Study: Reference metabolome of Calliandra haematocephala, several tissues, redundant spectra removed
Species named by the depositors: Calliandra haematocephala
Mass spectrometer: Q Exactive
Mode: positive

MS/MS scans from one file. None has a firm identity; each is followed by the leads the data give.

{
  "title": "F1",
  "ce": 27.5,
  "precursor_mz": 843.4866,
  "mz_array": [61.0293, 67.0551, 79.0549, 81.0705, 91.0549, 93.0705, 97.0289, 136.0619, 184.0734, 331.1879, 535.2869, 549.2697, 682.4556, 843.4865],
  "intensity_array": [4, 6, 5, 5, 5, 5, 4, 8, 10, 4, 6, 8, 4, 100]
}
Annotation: By mass alone: 136.0619 C5H6N5+, 97.0289 C5H5O2+, 91.0549 C7H7+. No confident formula. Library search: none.

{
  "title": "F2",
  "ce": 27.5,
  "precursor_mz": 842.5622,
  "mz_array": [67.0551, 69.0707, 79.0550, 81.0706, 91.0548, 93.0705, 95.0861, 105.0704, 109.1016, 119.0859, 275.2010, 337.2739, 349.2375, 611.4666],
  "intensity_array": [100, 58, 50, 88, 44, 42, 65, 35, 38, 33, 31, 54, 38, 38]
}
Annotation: By mass alone: 119.0859 C9H11+, 109.1016 C8H13+, 105.0704 C8H9+, 95.0861 C7H11+, 93.0705 C7H9+, 91.0548 C7H7+. No confident formula. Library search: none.

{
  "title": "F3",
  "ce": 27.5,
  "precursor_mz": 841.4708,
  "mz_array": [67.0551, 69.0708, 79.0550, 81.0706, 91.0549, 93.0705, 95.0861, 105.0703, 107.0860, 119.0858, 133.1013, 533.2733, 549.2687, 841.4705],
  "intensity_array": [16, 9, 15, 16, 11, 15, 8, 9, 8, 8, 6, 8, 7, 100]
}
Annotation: By mass alone: 133.1013 C10H13+, 119.0858 C9H11+, 107.0860 C8H11+, 105.0703 C8H9+, 95.0861 C7H11+, 93.0705 C7H9+, 91.0549 C7H7+. No confident formula. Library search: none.

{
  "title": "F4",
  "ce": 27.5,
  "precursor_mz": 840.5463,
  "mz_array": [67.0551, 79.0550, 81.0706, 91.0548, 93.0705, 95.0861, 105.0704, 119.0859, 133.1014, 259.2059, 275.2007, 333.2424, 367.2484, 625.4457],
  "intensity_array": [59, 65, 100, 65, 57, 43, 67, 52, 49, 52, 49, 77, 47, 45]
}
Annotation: By mass alone: 133.1014 C10H13+, 119.0859 C9H11+, 105.0704 C8H9+, 95.0861 C7H11+, 93.0705 C7H9+, 91.0548 C7H7+. No confident formula. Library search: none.

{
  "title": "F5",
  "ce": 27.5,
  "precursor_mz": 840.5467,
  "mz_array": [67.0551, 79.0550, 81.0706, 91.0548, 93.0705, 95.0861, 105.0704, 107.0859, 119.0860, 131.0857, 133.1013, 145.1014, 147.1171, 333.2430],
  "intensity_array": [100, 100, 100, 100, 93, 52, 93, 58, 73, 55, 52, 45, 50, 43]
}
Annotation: By mass alone: 147.1171 C11H15+, 145.1014 C11H13+, 133.1013 C10H13+, 131.0857 C10H11+, 119.0860 C9H11+, 107.0859 C8H11+, 105.0704 C8H9+, 95.0861 C7H11+, 93.0705 C7H9+, 91.0548 C7H7+. No confident formula. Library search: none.

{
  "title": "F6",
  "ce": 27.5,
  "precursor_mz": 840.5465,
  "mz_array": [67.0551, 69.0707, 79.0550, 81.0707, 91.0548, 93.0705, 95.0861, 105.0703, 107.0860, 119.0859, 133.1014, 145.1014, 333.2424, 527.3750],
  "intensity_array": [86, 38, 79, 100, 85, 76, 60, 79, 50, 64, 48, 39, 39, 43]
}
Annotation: By mass alone: 145.1014 C11H13+, 133.1014 C10H13+, 119.0859 C9H11+, 107.0860 C8H11+, 105.0703 C8H9+, 95.0861 C7H11+, 93.0705 C7H9+, 91.0548 C7H7+. No confident formula. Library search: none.

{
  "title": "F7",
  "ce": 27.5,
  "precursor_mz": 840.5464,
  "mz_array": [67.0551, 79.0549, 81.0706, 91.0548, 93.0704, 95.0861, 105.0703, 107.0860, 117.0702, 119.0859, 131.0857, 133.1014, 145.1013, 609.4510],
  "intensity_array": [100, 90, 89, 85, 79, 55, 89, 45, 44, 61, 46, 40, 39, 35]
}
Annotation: By mass alone: 145.1013 C11H13+, 133.1014 C10H13+, 131.0857 C10H11+, 119.0859 C9H11+, 117.0702 C9H9+, 107.0860 C8H11+, 105.0703 C8H9+, 95.0861 C7H11+, 93.0704 C7H9+, 91.0548 C7H7+. No confident formula. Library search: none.

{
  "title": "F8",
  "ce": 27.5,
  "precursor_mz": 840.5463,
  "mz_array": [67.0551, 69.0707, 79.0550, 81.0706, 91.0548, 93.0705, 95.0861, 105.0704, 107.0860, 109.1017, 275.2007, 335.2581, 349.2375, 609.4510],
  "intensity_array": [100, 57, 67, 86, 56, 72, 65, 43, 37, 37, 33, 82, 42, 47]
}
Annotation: By mass alone: 109.1017 C8H13+, 107.0860 C8H11+, 105.0704 C8H9+, 95.0861 C7H11+, 93.0705 C7H9+, 91.0548 C7H7+. No confident formula. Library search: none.

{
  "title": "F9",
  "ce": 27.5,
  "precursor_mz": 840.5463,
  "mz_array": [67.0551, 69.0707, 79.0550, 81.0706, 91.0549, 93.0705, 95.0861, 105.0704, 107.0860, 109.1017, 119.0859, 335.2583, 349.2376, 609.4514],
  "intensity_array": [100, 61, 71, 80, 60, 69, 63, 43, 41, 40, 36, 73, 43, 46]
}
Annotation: By mass alone: 119.0859 C9H11+, 109.1017 C8H13+, 107.0860 C8H11+, 105.0704 C8H9+, 95.0861 C7H11+, 93.0705 C7H9+. No confident formula. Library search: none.

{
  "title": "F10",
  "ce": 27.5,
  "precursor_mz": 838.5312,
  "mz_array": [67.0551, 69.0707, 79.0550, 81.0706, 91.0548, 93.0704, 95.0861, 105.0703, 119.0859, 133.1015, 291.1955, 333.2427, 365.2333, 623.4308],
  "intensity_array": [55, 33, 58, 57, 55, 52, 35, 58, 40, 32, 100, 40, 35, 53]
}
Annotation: Ion formula probably C45H76NO13+.
Peaks: 67.0551 C5H7+; 69.0707 C5H9+; 79.0550 C6H7+; 81.0706 C6H9+; 91.0548 C7H7+; 93.0704 C7H9+; 95.0861 C7H11+; 105.0703 C8H9+; 119.0859 C9H11+; 133.1015 C10H13+; 291.1955 C18H27O3+; 333.2427 C21H33O3+; 365.2333 C21H33O5+

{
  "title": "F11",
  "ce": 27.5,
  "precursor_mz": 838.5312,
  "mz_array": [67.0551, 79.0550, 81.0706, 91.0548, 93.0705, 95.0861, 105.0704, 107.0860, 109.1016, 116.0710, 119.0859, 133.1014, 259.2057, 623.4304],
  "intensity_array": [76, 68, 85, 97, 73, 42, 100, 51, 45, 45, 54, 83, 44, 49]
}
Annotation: Ion formula probably C45H76NO13+.
Peaks: 67.0551 C5H7+; 79.0550 C6H7+; 81.0706 C6H9+; 91.0548 C7H7+; 93.0705 C7H9+; 95.0861 C7H11+; 105.0704 C8H9+; 107.0860 C8H11+; 109.1016 C8H13+; 119.0859 C9H11+; 133.1014 C10H13+; 259.2057 C18H27O+

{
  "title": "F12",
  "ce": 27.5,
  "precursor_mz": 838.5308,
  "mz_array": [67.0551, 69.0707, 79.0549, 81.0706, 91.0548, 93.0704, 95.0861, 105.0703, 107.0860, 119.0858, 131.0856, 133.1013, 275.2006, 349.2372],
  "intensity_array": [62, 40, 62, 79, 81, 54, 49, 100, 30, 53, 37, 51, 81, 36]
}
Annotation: Ion formula probably C45H76NO13+.
Peaks: 67.0551 C5H7+; 69.0707 C5H9+; 79.0549 C6H7+; 81.0706 C6H9+; 91.0548 C7H7+; 93.0704 C7H9+; 95.0861 C7H11+; 105.0703 C8H9+; 107.0860 C8H11+; 119.0858 C9H11+; 131.0856 C10H11+; 133.1013 C10H13+; 275.2006 C18H27O2+; 349.2372 C21H33O4+

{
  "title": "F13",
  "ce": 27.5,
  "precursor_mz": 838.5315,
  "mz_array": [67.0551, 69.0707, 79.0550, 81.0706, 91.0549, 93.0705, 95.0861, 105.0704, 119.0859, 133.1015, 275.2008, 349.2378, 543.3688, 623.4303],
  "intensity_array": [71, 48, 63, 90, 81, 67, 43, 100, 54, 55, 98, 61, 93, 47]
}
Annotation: Ion formula probably C45H76NO13+.
Peaks: 67.0551 C5H7+; 69.0707 C5H9+; 79.0550 C6H7+; 81.0706 C6H9+; 91.0549 C7H7+; 93.0705 C7H9+; 95.0861 C7H11+; 105.0704 C8H9+; 119.0859 C9H11+; 133.1015 C10H13+; 275.2008 C18H27O2+; 349.2378 C21H33O4+; 543.3688 C33H51O6+

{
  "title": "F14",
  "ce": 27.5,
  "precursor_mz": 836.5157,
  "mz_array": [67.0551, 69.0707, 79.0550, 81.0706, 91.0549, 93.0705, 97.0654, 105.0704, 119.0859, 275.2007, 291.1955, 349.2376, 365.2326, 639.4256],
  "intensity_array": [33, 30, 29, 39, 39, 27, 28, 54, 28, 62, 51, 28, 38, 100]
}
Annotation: C45H74NO13+; most likely C45H70O13 as [M+NH4]+. No structure assigned.
Peaks: 67.0551 C5H7+; 69.0707 C5H9+; 79.0550 C6H7+; 81.0706 C6H9+; 91.0549 C7H7+; 93.0705 C7H9+; 97.0654 C6H9O+; 105.0704 C8H9+; 119.0859 C9H11+; 275.2007 C18H27O2+; 291.1955 C18H27O3+; 349.2376 C21H33O4+; 365.2326 C21H33O5+; 639.4256 C39H59O7+

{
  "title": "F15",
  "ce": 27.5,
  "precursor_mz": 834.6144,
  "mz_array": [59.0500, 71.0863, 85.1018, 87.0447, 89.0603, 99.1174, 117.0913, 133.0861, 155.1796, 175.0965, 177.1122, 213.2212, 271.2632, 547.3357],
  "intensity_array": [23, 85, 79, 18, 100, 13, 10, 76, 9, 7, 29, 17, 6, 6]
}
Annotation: [M+NH4]+ of C41H84O15; a weak lead is CCCCCCCCCCCCCOCCOCCOCCOCCOCCOCCOCCOCCOCCOCCOCCOCCOCCOCCO or something close to it. Likely class: Organooxygen compounds.
Peaks: 59.0500 C3H7O+; 71.0863 C5H11+; 85.1018 C6H13+; 87.0447 C4H7O2+; 89.0603 C4H9O2+; 99.1174 C7H15+; 117.0913 C6H13O2+; 133.0861 C6H13O3+; 155.1796 C11H23+; 175.0965 C8H15O4+; 177.1122 C8H17O4+; 213.2212 C14H29O+; 271.2632 C17H35O2+
Chance of each structure for C41H84O15 [M+NH4]+: 0.15 CCCCCCCCCCCCCOCCOCCOCCOCCOCCOCCOCCOCCOCCOCCOCCOCCOCCOCCO; 0.10 CCCCCCCCCCOCC(C)OCC(C)OCC(C)OCCOCCOCCOCCOCCOCCOCCOCCOCCOCCOCCO (in silico); 0.75 not listed

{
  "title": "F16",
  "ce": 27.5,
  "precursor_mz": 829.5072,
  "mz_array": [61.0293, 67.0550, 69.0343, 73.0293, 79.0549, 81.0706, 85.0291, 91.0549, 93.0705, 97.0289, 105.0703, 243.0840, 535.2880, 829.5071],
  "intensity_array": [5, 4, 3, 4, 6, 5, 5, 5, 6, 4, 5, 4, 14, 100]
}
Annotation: By mass alone: 105.0703 C8H9+, 97.0289 C5H5O2+, 93.0705 C7H9+, 85.0291 C4H5O2+. No confident formula. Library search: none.

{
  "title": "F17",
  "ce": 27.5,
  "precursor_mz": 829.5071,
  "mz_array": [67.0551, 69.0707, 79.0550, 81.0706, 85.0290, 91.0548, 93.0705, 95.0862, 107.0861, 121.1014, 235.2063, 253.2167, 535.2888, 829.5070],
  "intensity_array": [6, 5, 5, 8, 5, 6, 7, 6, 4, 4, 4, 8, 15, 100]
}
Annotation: By mass alone: 121.1014 C9H13+, 107.0861 C8H11+, 95.0862 C7H11+, 93.0705 C7H9+, 91.0548 C7H7+, 85.0290 C4H5O2+. No confident formula. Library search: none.

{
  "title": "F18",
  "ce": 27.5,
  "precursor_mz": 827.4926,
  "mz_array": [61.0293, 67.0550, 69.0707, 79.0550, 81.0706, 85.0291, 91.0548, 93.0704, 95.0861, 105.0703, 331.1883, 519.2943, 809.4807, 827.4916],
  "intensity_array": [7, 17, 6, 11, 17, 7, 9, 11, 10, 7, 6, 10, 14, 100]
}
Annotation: C45H72NaO12+; most likely C45H72O12 as [M+Na]+. No structure assigned.
Peaks: 61.0293 C2H5O2+; 67.0550 C5H7+; 69.0707 C5H9+; 79.0550 C6H7+; 81.0706 C6H9+; 85.0291 C4H5O2+; 91.0548 C7H7+; 93.0704 C7H9+; 95.0861 C7H11+; 105.0703 C8H9+; 331.1883 C18H28NaO4+; 809.4807 C45H70NaO11+ (loss of H2O); 827.4916 C45H72NaO12+ (precursor)

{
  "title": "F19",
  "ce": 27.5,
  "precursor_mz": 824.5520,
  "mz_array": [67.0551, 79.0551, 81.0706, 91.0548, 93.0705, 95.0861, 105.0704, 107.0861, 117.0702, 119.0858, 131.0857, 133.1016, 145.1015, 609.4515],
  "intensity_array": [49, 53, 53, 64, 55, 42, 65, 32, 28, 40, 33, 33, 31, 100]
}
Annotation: Ion formula probably C45H78NO12+.
Peaks: 67.0551 C5H7+; 79.0551 C6H7+; 81.0706 C6H9+; 91.0548 C7H7+; 93.0705 C7H9+; 95.0861 C7H11+; 105.0704 C8H9+; 107.0861 C8H11+; 117.0702 C9H9+; 119.0858 C9H11+; 131.0857 C10H11+; 133.1016 C10H13+; 145.1015 C11H13+

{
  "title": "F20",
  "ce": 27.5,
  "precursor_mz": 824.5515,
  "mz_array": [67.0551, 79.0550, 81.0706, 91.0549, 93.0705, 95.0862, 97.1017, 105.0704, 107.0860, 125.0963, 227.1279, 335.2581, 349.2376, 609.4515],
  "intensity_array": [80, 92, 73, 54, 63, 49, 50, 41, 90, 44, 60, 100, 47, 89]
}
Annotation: By mass alone: 125.0963 C8H13O+, 107.0860 C8H11+, 105.0704 C8H9+, 97.1017 C7H13+, 95.0862 C7H11+, 93.0705 C7H9+, 91.0549 C7H7+. No confident formula. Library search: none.

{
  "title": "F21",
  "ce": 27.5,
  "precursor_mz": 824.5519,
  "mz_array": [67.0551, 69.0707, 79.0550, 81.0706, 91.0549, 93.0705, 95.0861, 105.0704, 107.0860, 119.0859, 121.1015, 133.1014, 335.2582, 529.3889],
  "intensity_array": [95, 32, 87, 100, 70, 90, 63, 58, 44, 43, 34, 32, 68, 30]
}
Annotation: By mass alone: 133.1014 C10H13+, 121.1015 C9H13+, 119.0859 C9H11+, 107.0860 C8H11+, 105.0704 C8H9+, 95.0861 C7H11+, 93.0705 C7H9+, 91.0549 C7H7+. No confident formula. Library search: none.

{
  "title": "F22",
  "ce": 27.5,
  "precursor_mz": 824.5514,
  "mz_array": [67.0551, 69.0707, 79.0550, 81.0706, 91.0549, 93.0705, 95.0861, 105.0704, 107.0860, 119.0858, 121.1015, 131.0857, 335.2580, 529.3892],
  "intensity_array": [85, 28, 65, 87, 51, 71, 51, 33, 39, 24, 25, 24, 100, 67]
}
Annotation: By mass alone: 131.0857 C10H11+, 121.1015 C9H13+, 119.0858 C9H11+, 107.0860 C8H11+, 105.0704 C8H9+, 95.0861 C7H11+, 93.0705 C7H9+, 91.0549 C7H7+. No confident formula. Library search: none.

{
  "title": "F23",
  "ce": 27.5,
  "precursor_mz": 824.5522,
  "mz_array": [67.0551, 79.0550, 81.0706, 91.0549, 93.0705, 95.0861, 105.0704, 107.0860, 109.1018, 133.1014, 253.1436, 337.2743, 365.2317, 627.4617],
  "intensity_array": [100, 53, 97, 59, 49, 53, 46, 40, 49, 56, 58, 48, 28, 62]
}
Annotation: By mass alone: 133.1014 C10H13+, 109.1018 C8H13+, 107.0860 C8H11+, 105.0704 C8H9+, 95.0861 C7H11+, 93.0705 C7H9+, 91.0549 C7H7+. No confident formula. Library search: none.

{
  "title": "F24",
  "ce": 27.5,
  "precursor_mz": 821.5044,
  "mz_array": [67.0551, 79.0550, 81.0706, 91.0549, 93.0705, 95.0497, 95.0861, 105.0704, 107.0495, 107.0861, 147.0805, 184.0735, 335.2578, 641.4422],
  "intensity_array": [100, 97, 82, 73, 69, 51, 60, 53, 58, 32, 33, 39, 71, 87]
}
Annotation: Losses from the precursor: C6H12O6 to 641.4422. By mass alone: 107.0861 C8H11+, 107.0495 C7H7O+, 105.0704 C8H9+, 95.0861 C7H11+, 95.0497 C6H7O+, 93.0705 C7H9+, 91.0549 C7H7+. No confident formula. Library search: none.

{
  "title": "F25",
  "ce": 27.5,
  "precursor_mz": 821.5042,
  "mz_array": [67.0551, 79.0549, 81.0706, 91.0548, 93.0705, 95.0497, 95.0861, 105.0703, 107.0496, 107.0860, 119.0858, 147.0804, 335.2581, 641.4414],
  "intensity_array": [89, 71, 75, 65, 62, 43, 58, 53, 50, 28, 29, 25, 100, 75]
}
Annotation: Losses from the precursor: C6H12O6 to 641.4414. By mass alone: 119.0858 C9H11+, 107.0860 C8H11+, 107.0496 C7H7O+, 105.0703 C8H9+, 95.0861 C7H11+, 95.0497 C6H7O+, 93.0705 C7H9+, 91.0548 C7H7+. No confident formula. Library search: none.

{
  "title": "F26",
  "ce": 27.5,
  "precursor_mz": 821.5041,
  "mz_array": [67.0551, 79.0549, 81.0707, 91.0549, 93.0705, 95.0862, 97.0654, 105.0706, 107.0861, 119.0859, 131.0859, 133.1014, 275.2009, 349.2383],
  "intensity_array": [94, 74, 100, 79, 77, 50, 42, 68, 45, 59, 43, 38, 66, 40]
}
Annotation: By mass alone: 133.1014 C10H13+, 131.0859 C10H11+, 119.0859 C9H11+, 107.0861 C8H11+, 97.0654 C6H9O+, 95.0862 C7H11+, 93.0705 C7H9+. No confident formula. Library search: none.

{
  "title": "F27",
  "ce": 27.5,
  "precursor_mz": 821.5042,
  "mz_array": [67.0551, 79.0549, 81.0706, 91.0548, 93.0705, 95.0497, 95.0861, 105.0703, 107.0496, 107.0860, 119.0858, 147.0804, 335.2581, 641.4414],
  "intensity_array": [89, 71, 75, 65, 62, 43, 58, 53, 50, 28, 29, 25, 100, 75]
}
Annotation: Losses from the precursor: C6H12O6 to 641.4414. By mass alone: 119.0858 C9H11+, 107.0860 C8H11+, 107.0496 C7H7O+, 105.0703 C8H9+, 95.0861 C7H11+, 95.0497 C6H7O+, 93.0705 C7H9+, 91.0548 C7H7+. No confident formula. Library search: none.

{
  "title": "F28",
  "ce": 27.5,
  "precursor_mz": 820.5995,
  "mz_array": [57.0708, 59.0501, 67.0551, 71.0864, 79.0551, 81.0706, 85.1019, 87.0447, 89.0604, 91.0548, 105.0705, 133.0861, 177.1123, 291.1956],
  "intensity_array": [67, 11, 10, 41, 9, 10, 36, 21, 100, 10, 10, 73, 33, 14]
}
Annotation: C40H86NO15+; most likely C40H82O15 as [M+NH4]+. No structure assigned.
Peaks: 57.0708 C4H9+; 59.0501 C3H7O+; 67.0551 C5H7+; 71.0864 C5H11+; 79.0551 C6H7+; 81.0706 C6H9+; 85.1019 C6H13+; 87.0447 C4H7O2+; 89.0604 C4H9O2+; 91.0548 C7H7+; 105.0705 C8H9+; 133.0861 C6H13O3+; 177.1123 C8H17O4+; 291.1956 C18H27O3+
Chance of each structure for C40H82O15 [M+NH4]+: 0.30 CCCCCCCCCCCCOCCOCCOCCOCCOCCOCCOCCOCCOCCOCCOCCOCCOCCOCCO; 0.70 not listed

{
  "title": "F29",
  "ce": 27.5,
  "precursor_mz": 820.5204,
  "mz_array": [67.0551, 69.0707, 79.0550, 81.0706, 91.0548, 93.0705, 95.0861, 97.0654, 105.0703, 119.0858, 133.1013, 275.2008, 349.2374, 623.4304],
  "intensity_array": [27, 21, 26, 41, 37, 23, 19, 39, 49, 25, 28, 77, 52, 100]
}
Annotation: C45H74NO12+; most likely C45H70O12 as [M+NH4]+. No structure assigned.
Peaks: 67.0551 C5H7+; 69.0707 C5H9+; 79.0550 C6H7+; 81.0706 C6H9+; 91.0548 C7H7+; 93.0705 C7H9+; 95.0861 C7H11+; 97.0654 C6H9O+; 105.0703 C8H9+; 119.0858 C9H11+; 133.1013 C10H13+; 275.2008 C18H27O2+; 349.2374 C21H33O4+; 623.4304 C39H59O6+
Chance of each structure for C45H70O12 [M+NH4]+: 0.49 arabidopside B, CCC=CCC1C(=O)C=CC1CCCCCCCC(=O)OCC(COC1OC(CO)C(O)C(O)C1O)OC(=O)CCCCCCCC1C=CC(=O)C1CC=CCC; 0.51 not listed
